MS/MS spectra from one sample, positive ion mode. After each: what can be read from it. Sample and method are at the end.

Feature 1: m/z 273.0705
99.984   3; 109.052   4; 110.039   3; 119.062   4; 131.061   2; 136.021   6 C7H6NS+; 139.006   3; 163.032   100 C8H7N2S+; 164.039   24; 165.047   12; 181.048   3; 273.068   31 C14H13N2O2S+ (precursor)
What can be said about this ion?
Tentative composition C14H13N2O2S+. Retention time: 3.3 min.

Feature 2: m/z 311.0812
92.049   13 C6H6N+ (*c1ccc(N)cc1); 108.044   36 C6H6NO+; 127.050   4; 141.053   4; 154.061   10 C6H8N3O2+ (*Nc1cc(OC)nc(OC)n1); 155.068   6; 156.011   37 C6H6NO2S+ (*S(=O)(=O)c1ccc(N)cc1); 156.077   100 C6H10N3O2+ (*Nc1cc(OC)nc(OC)n1); 157.079   6; 173.058   7; 218.023   10 C6H8N3O4S+ (*S(=O)(=O)Nc1cc(OC)nc(OC)n1); 230.081   4; 245.103   12 C12H13N4O2+ loss of H2O2S; 311.081   18 C12H15N4O4S+ (precursor)
Best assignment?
[M+H]+ of C12H14N4O4S, probably Sulfadimethoxine, COc1cc(NS(=O)(=O)c2ccc(N)cc2)nc(OC)n1. Likely class: Benzene and substituted derivatives. Retention time: 3.9 min.
Ranked candidates for C12H14N4O4S [M+H]+: Sulfadimethoxine, COc1cc(NS(=O)(=O)c2ccc(N)cc2)nc(OC)n1: 79%; sulphamoprine, COc1cc(OC)nc(NS(=O)(=O)c2ccc(N)cc2)n1: 9%; Sulfadoxine, COc1ncnc(NS(=O)(=O)c2ccc(N)cc2)c1OC: 5%; something else: 7%

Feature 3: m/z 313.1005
108.045   10 C6H6NO+; 133.077   7; 136.020   7; 156.015   10; 156.076   19; 163.033   73 C8H7N2S+; 164.040   100 C8H8N2S+•; 165.044   15; 166.013   5; 166.037   6; 173.061   5; 221.059   5 C15H9O2+ loss of C2H8N2S; 222.069   5; 313.097   27 C17H17N2O2S+ (precursor)
Annotation?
Tentative composition C17H17N2O2S+. Retention time: 4.1 min.

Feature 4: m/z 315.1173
106.066   3; 124.051   2; 131.062   2; 136.021   2; 137.057   2; 139.005   1; 144.080   2; 162.059   2; 163.032   44 C8H7N2S+; 164.040   100 C8H8N2S+•; 165.044   13; 166.036   6; 313.103   1; 315.116   29 C17H19N2O2S+ (precursor)
Annotation?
Likely formula C17H18N2O2S ([M+H]+, ion C17H19N2O2S+). Retention time: 4.2 min.

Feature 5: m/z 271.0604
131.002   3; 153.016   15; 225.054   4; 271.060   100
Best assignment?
Ion formula C15H11O5+; adduct and structure open. Retention time: 4.4 min.

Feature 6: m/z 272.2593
86.058   6; 100.075   12 C5H10NO+; 106.084   6; 109.068   5; 118.086   7 C5H12NO2+; 119.088   6; 230.260   4; 254.248   100 C16H32NO+ loss of H2O; 255.254   10; 256.262   9; 272.258   14 C16H34NO2+ (precursor)
Annotation?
Likely formula C16H33NO2 ([M+H]+, ion C16H34NO2+). Retention time: 5.4 min.
Ranked candidates for C16H33NO2 [M+H]+: CCCCCCCCCCCCN1CCOC(O)C1 (in silico): 11%; something else: 89%

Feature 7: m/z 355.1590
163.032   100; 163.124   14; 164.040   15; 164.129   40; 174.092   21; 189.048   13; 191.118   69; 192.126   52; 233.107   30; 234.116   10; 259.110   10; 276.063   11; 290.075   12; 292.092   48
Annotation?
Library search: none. Ranked ion formulas (unconfirmed): C19H23N4OS+ 0.79. The first would be C19H22N4OS as [M+H]+. Under C19H23N4OS+: fragment formulas: 233.107 C16H13N2+, 191.118 C11H15N2O+, 189.048 C10H9N2S+, 174.092 C11H12NO+, 163.032 C8H7N2S+. Retention time: 4.5 min.

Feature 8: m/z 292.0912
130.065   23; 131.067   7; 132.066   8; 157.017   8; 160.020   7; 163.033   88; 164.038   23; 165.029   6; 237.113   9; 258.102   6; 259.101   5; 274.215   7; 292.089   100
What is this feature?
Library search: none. No formula scored well. Fragments with one fitting formula: 165.029 C7H5N2O3+, 130.065 C9H8N+. Retention time: 4.5 min.

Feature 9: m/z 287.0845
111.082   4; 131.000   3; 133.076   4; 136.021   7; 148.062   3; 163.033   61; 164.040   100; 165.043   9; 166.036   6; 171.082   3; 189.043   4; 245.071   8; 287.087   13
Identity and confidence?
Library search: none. No formula scored well. Retention time: 3.6 min.

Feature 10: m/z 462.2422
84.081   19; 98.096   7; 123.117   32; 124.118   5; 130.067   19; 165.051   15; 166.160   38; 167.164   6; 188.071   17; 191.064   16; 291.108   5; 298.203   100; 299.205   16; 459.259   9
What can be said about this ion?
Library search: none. No formula scored well. Fragments with one fitting formula: 123.117 C9H15+, 98.096 C6H12N+, 84.081 C5H10N+. Retention time: 4.6 min.

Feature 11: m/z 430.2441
81.070   4; 84.081   3; 95.086   2; 99.043   6 C5H7O2+; 102.091   7 C5H12NO+; 115.039   11 C5H7O3+ (*C(=O)CCC(=O)OC); 123.116   15 C9H15+; 159.065   35 C7H11O4+ (*CCOC(=O)CCC(=O)OC); 160.067   4; 176.092   3; 216.123   100 C10H18NO4+; 217.127   11; 242.141   5; 430.244   9 C21H36NO8+ (precursor)
What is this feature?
[M+H]+ of C21H35NO8, probably COC(=O)CCC(=O)OCCN1C(C)(C)CC(OC(=O)CCC(=O)OC)CC1(C)C. Likely class: Carboxylic acids and derivatives. Retention time: 3.5 min.
Ranked candidates for C21H35NO8 [M+H]+: COC(=O)CCC(=O)OCCN1C(C)(C)CC(OC(=O)CCC(=O)OC)CC1(C)C: 78%; something else: 22%

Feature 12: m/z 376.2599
125.070   2; 126.054   3 C6H8NO2+; 208.146   5 C13H20O2+•; 209.129   18 C11H17N2O2+; 210.115   2; 218.128   8 C12H16N3O+; 275.176   11 C16H23N2O2+ (*c1cc(NC(=O)C(C)(C)C)cc(NC(=O)C(C)(C)C)c1); 292.202   29 C16H26N3O2+ (*Nc1cc(NC(=O)C(C)(C)C)cc(NC(=O)C(C)(C)C)c1); 293.187   18; 294.190   2; 302.187   32 C19H26O3+•; 303.190   6; 358.250   3; 376.260   100 C21H34N3O3+ (precursor)
Which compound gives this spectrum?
[M+H]+ of C21H33N3O3, probably CC(C)(C)C(=O)Nc1cc(NC(=O)C(C)(C)C)cc(NC(=O)C(C)(C)C)c1. Likely class: Benzene and substituted derivatives. Retention time: 5.5 min.
Ranked candidates for C21H33N3O3 [M+H]+: CC(C)(C)C(=O)Nc1cc(NC(=O)C(C)(C)C)cc(NC(=O)C(C)(C)C)c1: 71%; something else: 29%

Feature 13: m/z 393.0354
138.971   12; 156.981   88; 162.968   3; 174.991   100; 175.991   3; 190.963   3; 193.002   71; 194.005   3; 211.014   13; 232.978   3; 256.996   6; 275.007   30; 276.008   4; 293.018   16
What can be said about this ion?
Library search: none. Ranked ion formulas (unconfirmed): C11H13N4O10S+ 0.58. The first would be C11H12N4O10S as [M+H]+. Under C11H13N4O10S+: fragments: 293.018 C7H9N4O7S+, 256.996 C6H9O9S+. Retention time: 0.3 min.

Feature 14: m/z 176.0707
103.054   15 C8H7+ loss of C2H3NO2; 104.055   2; 117.057   2; 128.049   2; 130.065   100 C9H8N+ indolylmethyl (quinolinium); 131.068   12
Which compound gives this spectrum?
[M+H]+ of C10H9NO2, probably Indole-3-acetic acid, O=C(O)Cc1c[nH]c2ccccc12. Likely class: Indoles and derivatives. Retention time: 3.4 min.
Ranked candidates for C10H9NO2 [M+H]+: Indole-3-acetic acid, O=C(O)Cc1c[nH]c2ccccc12: 71%; something else: 29%

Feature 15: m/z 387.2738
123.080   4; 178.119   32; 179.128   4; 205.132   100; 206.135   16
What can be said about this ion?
Tentative composition C20H36N4NaO2+. A better scan would help confirm this. Retention time: 3.7 min.

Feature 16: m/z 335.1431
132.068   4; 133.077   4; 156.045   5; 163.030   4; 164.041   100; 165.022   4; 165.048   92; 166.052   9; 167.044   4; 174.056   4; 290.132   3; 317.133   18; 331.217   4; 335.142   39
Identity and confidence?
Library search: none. Ranked ion formulas (unconfirmed): C17H23N2O3S+ 0.85. The first would be C17H22N2O3S as [M+H]+. Under C17H23N2O3S+: fragment formulas: 317.133 C17H21N2O2S+, 174.056 C10H8NO2+, 165.048 C8H9N2S+, 156.045 C10H6NO+. Precursor loses H2O to 317.133. Retention time: 4.1 min.

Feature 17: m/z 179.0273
91.041   6; 97.010   7 C5H5S+ loss of C3H2N2O; 103.040   8; 104.050   54 C7H6N+ loss of CHNOS; 105.046   8; 118.052   7; 120.044   8 C7H6NO+ loss of CHNS; 124.021   16 C6H6NS+ loss of C2HNO; 131.061   17; 147.055   18 C8H7N2O+ loss of S; 149.017   22 C7H5N2S+ loss of CH2O; 151.032   100 C7H7N2S+ loss of CO; 152.035   11; 179.027   22 C8H7N2OS+ (precursor)
Identity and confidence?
Tentative composition C8H7N2OS+. Retention time: 2.6 min.

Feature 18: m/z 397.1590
107.050   16 C7H7O+; 121.028   16 C7H5O2+; 135.080   43 C9H11O+; 149.061   70; 159.079   27; 165.048   36 C8H9N2S+; 166.052   7; 177.128   7 C12H17O+; 189.089   8; 203.066   9; 205.124   21; 209.076   8; 233.118   100 C14H17O3+; 234.123   13
Annotation?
Tentative composition C22H25N2O3S+. Retention time: 5.2 min.

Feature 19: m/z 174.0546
84.960   6; 88.016   6; 90.902   12; 99.004   5; 128.049   100 C9H6N+ loss of CH2O2; 129.049   10; 146.060   38 C9H8NO+ loss of CO; 147.064   6
Annotation?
Tentatively 2-quinolinecarboxylic acid, O=C(O)c1ccc2ccccc2n1 (C10H7NO2, [M+H]+). Retention time: 1.4 min.
Ranked candidates for C10H7NO2 [M+H]+: 2-quinolinecarboxylic acid, O=C(O)c1ccc2ccccc2n1: 64%; something else: 36%

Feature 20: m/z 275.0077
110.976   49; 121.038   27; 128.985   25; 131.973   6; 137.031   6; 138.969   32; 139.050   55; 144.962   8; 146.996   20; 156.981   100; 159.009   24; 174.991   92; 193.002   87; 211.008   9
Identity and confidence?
Reads as metal adduct ion. Retention time: 0.3 min.

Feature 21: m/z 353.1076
118.065   5 C8H8N+; 130.064   2; 132.068   2; 134.069   2; 145.076   100 C9H9N2+; 146.079   11; 163.033   26 C8H7N2S+; 164.037   6; 165.048   24 C8H9N2S+; 171.056   7; 178.044   7; 180.059   3; 189.064   5; 205.077   2
What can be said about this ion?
Tentative composition C18H17N4O2S+. Retention time: 4.0 min.

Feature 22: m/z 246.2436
88.076   17; 102.088   5; 106.086   15; 124.086   8; 148.087   4; 173.004   3; 191.061   6; 202.218   8; 228.232   30 C14H30NO+ loss of H2O; 246.243   100 C14H32NO2+ (precursor)
Identity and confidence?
Ion formula C14H32NO2+; adduct and structure open. A better scan would help confirm this. Retention time: 4.6 min.

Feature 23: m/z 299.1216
91.055   6 C7H7+; 115.055   18 C9H7+; 117.070   38 C9H9+; 118.072   3; 132.068   4; 136.021   3; 163.033   42 C8H7N2S+; 164.040   57 C8H8N2S+•; 165.048   100 C8H9N2S+; 166.051   8; 167.044   3; 281.111   59 C17H17N2S+ loss of H2O; 282.113   10; 283.106   3
Best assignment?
Tentatively Cc1ccc2nc(SCC(C)(O)c3ccccc3)[nH]c2c1 (C17H18N2OS, [M+H]+). Likely class: Benzimidazoles. Retention time: 4.0 min.
Ranked candidates for C17H18N2OS [M+H]+: Cc1ccc2nc(SCC(C)(O)c3ccccc3)[nH]c2c1: 64%; something else: 36%

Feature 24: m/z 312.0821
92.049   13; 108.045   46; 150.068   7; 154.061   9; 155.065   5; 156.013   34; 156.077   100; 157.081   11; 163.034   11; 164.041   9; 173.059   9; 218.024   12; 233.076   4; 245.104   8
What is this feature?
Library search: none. No formula scored well. Fragments with one fitting formula: 156.077 C6H10N3O2+, 154.061 C6H8N3O2+, 108.045 C6H6NO+, 92.049 C6H6N+. Retention time: 4.0 min.

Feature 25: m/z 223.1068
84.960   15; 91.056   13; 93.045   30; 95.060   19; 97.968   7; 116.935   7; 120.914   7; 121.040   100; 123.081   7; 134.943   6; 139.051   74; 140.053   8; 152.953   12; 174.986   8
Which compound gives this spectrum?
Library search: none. No formula scored well. Fragments with one fitting formula: 139.051 C6H7N2O2+, 95.060 C5H7N2+, 93.045 C5H5N2+. Retention time: 0.7 min.

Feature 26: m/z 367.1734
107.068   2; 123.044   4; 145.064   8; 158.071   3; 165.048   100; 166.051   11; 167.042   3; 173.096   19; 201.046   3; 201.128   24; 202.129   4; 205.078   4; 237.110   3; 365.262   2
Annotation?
Tentative composition C17H28NaO7+. This spectrum alone may not be enough to confirm it. Some main peaks are unassigned, so the spectrum may be mixed. Retention time: 5.5 min.

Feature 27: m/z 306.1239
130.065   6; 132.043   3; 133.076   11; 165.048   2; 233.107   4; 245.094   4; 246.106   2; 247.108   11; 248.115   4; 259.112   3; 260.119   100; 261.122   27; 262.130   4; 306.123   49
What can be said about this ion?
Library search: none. No formula scored well. Fragments with one fitting formula: 133.076 C8H9N2+, 130.065 C9H8N+. Retention time: 4.3 min.

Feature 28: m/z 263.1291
107.073   4; 131.059   5; 132.071   3; 247.098   18; 248.105   41 C14H16O4+•; 249.110   7; 261.128   3; 263.129   100 C15H19O4+ (precursor)
Best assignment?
Tentative composition C15H19O4+. A better scan would help confirm this. Retention time: 5.2 min.

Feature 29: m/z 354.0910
136.021   6 C7H6NS+; 163.033   100 C8H7N2S+; 164.036   10; 165.028   5 C7H5N2O3+; 233.108   18; 234.113   6; 258.102   4 C17H12N3+ loss of CH4O3S; 259.111   7; 276.059   13 C16H10N3S+ loss of C2H6O3; 277.065   8 C13H13N2O3S+ loss of C5H3N; 290.075   9 C17H12N3S+ loss of CH2O2 + H2O; 292.091   30; 293.095   6; 308.086   4
Best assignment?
Tentative composition C18H16N3O3S+. Retention time: 4.4 min.

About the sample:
Species: Ceratotherium simum simum
Acquired on: maXis
Preparation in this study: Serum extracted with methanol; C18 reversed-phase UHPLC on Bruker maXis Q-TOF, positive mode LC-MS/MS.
Material: serum
Treatment: digested
Extract: methanol
Study: SD Zoo - Rhino serum - 2020
